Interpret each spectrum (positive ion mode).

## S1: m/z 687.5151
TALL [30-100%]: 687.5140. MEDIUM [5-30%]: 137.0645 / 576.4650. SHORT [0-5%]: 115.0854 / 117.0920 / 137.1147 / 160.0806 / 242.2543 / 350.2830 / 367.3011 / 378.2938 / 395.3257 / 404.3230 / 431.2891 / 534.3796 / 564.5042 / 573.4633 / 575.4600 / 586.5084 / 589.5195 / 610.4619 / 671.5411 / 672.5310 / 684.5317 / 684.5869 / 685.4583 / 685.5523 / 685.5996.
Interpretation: Small ions: 117.0920 C6H13O2+, 115.0854 C5H11N2O+. Observed at 9.9 min.

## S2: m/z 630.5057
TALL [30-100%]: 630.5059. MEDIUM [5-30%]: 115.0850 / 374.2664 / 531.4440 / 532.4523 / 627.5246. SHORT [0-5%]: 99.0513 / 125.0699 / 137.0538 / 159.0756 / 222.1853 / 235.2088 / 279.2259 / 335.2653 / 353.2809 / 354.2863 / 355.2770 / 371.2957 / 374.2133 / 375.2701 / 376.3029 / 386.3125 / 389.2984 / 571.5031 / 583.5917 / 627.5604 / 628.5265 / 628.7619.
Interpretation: Best ion formula, uncertain: C37H69NNaO5+. Observed at 9.9 min.

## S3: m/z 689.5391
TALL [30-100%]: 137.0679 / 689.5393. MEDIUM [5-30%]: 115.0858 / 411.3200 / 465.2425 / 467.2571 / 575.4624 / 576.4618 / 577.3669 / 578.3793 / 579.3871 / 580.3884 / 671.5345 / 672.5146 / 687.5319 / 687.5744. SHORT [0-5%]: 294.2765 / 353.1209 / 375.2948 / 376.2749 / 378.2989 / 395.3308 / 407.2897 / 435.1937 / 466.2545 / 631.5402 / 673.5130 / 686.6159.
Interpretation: Neutral losses: NH3 to 672.5146. Small ions: 115.0858 C5H11N2O+. Observed at 10.0 min.

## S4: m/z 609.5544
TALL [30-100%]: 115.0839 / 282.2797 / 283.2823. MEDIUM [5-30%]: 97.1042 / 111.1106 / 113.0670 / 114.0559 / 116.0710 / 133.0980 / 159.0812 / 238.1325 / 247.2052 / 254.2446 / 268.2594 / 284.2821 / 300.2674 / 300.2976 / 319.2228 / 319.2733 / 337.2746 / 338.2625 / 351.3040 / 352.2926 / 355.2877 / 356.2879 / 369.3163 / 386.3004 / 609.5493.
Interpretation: Best ion formula, uncertain: C37H73N2O4+. Observed at 10.1 min.

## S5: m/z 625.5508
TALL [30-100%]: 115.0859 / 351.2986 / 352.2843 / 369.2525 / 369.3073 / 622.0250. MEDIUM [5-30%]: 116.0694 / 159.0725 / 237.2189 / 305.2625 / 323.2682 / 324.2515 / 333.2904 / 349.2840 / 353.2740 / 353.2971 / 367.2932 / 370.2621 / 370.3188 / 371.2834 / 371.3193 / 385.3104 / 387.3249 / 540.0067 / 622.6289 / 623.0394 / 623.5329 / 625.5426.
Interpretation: [M+H]+ of C37H72N2O5; a weak lead is CCCCCCCCCCCCCCCC(=O)OC(CCCCCCCCCCCCC)CC(=O)NC(CCCN)C(=O)O or something close to it. Class: Carboxylic acids and derivatives. (p = 0.52). Observed at 10.1 min.
Chance of each structure for C37H72N2O5 [M+H]+: CCCCCCCCCCCCCCCC(=O)OC(CCCCCCCCCCCCC)CC(=O)NC(CCCN)C(=O)O, p=20%; CCCCCCCCCCCCCCCC(=O)OC(CCCCCCCC)CCCCCCC(=O)NC(CCCN)C(=O)O, p=11%; none of these, p=69%
Peak assignments: 115.0859 C5H11N2O+; 116.0694 C5H10NO2+; 323.2682 C19H35N2O2+; 324.2515 C19H34NO3+; 333.2904 C21H37N2O+; 351.2986 C21H39N2O2+; 352.2843 C21H38NO3+; 367.2932 C21H39N2O3+

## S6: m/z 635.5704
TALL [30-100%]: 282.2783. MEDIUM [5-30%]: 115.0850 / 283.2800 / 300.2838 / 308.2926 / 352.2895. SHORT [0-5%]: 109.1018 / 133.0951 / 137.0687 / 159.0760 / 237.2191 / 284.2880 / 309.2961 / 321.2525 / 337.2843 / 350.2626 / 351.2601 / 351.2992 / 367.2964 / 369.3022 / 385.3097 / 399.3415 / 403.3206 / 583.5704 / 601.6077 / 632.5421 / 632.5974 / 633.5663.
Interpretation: Best ion formula, uncertain: C39H75N2O4+. (p = 0.58). Observed at 10.1 min.
Peak assignments: 282.2783 C18H36NO+; 308.2926 C20H38NO+

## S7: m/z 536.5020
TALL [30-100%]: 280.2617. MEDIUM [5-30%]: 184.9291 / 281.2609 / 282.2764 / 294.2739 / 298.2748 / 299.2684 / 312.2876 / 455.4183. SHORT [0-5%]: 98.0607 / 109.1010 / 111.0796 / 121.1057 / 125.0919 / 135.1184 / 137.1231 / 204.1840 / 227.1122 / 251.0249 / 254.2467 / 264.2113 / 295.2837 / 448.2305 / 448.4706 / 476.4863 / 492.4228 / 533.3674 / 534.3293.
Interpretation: Ion C34H66NO3+, likely [M+H]+ of C34H65NO3; structure open. (p = 0.92). Observed at 10.3 min.
Peak assignments: 98.0607 C5H8NO+; 109.1010 C8H13+; 280.2617 C18H34NO+; 298.2748 C18H36NO2+; 312.2876 C19H38NO2+; 476.4863 C32H62NO+ (loss of C2H4O2)

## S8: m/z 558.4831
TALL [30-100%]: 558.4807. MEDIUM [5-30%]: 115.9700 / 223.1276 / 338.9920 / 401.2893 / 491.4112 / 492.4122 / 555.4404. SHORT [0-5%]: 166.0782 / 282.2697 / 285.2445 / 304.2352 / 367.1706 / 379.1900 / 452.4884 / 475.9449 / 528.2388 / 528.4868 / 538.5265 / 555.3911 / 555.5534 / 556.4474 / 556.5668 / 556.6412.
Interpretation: Best ion formula, uncertain: C34H65NNaO3+. Another ion of the same compound would help confirm this. Observed at 10.3 min.

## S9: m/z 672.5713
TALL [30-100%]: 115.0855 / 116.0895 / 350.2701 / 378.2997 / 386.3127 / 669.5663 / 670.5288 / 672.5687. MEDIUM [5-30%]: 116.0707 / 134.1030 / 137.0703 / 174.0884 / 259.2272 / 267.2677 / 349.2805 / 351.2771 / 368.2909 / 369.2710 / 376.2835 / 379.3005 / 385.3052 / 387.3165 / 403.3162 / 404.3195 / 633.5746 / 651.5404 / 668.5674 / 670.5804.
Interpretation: Small ions: 116.0707 C5H10NO2+, 115.0855 C5H11N2O+. Observed at 10.5 min.

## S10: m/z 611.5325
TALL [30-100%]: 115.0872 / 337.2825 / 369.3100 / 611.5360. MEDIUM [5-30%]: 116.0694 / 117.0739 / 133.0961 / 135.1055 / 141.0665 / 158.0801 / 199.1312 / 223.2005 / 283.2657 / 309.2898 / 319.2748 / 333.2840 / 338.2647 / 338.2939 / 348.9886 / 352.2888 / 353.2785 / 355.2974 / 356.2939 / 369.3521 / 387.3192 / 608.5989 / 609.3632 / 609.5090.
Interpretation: Ion C36H71N2O5+, likely [M+H]+ of C36H70N2O5; structure open. Class: Carboxylic acids and derivatives. (p = 0.80). Observed at 10.7 min.
Chance of each structure for C36H70N2O5 [M+H]+: CCCCCCCCCCCCCCCC(=O)OC(CCCCCCC)CCCCCCC(=O)NC(CCCN)C(=O)O, p=38%; NAOrn 15:0/16:0, CCCCCCCCCCCCCCC(=O)OC(CCCCCCCC)CCCCCCC(=O)NC(CCCN)C(=O)O, p=10%; 5-amino-2-(9-decanoyloxyhenicosanoylamino)pentanoic acid, CCCCCCCCCCCCC(CCCCCCCC(=O)NC(CCCN)C(=O)O)OC(=O)CCCCCCCCC, p=5%; 5-amino-2-(9-undecanoyloxyicosanoylamino)pentanoic acid, CCCCCCCCCCCC(CCCCCCCC(=O)NC(CCCN)C(=O)O)OC(=O)CCCCCCCCCC, p=4%; none of these, p=43%
Peak assignments: 115.0872 C5H11N2O+; 116.0694 C5H10NO2+; 133.0961 C5H13N2O2+; 141.0665 C6H9N2O2+; 158.0801 C7H12NO3+; 199.1312 C11H19O3+; 309.2898 C19H37N2O+; 319.2748 C20H35N2O+; 337.2825 C20H37N2O2+; 353.2785 C20H37N2O3+; 355.2974 C20H39N2O3+; 369.3100 C21H41N2O3+; 387.3192 C21H43N2O4+; 611.5360 C36H71N2O5+ precursor

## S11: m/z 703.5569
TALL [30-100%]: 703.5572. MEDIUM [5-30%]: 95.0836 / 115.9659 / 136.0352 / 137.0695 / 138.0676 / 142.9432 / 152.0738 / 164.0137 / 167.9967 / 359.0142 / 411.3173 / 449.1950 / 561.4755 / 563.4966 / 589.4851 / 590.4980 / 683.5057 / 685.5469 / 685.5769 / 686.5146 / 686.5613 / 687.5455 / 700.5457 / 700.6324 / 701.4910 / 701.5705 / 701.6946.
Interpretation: Neutral losses: H2O to 685.5469. Observed at 10.8 min.

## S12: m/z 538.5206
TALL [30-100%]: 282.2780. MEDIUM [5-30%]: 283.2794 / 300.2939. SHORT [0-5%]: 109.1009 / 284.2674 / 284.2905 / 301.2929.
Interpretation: Tentatively the lipid Cer 34:1;O2 (C34H67NO3, [M+H]+). This scan alone may not settle the call. (p = 0.52). Observed at 10.9 min.
Peak assignments: 282.2780 C18H36NO+

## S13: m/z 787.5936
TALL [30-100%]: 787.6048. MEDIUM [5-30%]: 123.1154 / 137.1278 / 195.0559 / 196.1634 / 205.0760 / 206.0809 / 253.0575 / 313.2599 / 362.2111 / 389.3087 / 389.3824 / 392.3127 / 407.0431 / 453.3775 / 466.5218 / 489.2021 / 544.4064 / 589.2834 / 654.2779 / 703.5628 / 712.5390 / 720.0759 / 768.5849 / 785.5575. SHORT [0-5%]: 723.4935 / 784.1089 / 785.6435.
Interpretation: Best ion formula, uncertain: C43H84N2O8P+. Observed at 10.9 min.

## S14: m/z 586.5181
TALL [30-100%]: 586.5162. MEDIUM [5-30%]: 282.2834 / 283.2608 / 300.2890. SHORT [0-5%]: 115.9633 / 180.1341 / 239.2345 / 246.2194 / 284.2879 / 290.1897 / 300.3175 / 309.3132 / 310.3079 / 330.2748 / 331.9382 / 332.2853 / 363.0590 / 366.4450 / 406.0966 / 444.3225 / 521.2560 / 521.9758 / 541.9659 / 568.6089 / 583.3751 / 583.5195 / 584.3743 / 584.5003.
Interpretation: Best ion formula, uncertain: C38H68NO3+. Observed at 11.0 min.

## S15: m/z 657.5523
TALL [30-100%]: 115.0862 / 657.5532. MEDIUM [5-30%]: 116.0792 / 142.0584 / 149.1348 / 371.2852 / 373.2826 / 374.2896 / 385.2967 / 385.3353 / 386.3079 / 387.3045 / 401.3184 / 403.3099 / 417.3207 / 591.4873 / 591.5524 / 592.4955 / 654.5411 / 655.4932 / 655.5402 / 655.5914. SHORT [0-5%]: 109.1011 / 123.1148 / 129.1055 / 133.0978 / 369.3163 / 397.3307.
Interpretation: Small ions: 115.0862 C5H11N2O+, 109.1011 C8H13+. Observed at 11.0 min.

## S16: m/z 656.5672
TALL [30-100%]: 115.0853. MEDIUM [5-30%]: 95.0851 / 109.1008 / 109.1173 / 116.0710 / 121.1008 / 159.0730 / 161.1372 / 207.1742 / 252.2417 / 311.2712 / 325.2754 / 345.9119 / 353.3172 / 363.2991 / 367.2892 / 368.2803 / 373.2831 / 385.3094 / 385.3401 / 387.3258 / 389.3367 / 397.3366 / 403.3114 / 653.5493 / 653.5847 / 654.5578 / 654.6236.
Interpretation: Small ions: 116.0710 C5H10NO2+, 115.0853 C5H11N2O+, 109.1008 C8H13+. Observed at 11.1 min.

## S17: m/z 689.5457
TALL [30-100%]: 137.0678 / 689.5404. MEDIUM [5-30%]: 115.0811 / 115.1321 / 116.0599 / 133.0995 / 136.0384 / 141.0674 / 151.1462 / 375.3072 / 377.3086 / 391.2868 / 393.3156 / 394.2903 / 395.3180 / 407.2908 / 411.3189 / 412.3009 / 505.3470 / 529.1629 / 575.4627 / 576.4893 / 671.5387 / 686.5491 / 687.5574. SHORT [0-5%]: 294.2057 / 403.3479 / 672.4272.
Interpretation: Neutral losses: H2O to 671.5387. Observed at 11.1 min.

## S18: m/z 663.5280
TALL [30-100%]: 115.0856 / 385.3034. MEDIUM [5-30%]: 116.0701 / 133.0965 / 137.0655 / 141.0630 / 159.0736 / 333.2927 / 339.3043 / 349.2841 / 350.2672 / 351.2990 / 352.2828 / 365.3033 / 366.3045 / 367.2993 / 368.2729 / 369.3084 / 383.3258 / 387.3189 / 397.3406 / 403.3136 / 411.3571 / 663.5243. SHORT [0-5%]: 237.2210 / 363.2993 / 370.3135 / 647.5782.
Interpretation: Small ions: 133.0965 C5H13N2O2+, 116.0701 C5H10NO2+, 115.0856 C5H11N2O+. Observed at 11.4 min.

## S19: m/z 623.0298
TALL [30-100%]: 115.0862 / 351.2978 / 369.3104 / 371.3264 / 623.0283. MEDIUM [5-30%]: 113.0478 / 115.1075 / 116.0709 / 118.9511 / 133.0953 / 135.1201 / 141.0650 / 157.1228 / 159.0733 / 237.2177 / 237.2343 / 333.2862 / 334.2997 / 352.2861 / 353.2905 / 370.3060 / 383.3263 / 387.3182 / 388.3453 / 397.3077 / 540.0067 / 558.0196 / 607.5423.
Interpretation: Small ions: 116.0709 C5H10NO2+, 115.0862 C5H11N2O+. Observed at 11.5 min.

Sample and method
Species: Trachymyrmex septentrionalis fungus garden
Instrument: maXis
Study design: Fungus garden extracts from Trachymyrmex septentrionalis ant colonies were profiled by LC-MS/MS to test an ion identity networking workflow. The design is observational across colonies, with methanol blanks and a standard mix.
Preparation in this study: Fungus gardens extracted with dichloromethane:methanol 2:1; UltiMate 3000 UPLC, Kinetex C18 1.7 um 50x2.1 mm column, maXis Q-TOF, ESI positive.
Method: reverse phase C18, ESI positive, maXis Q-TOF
Latitude and longitude as deposited: 34.92 N, 79.35 W
Material: fungus garden
Extract: dichloromethane-methanol 2:1
Project: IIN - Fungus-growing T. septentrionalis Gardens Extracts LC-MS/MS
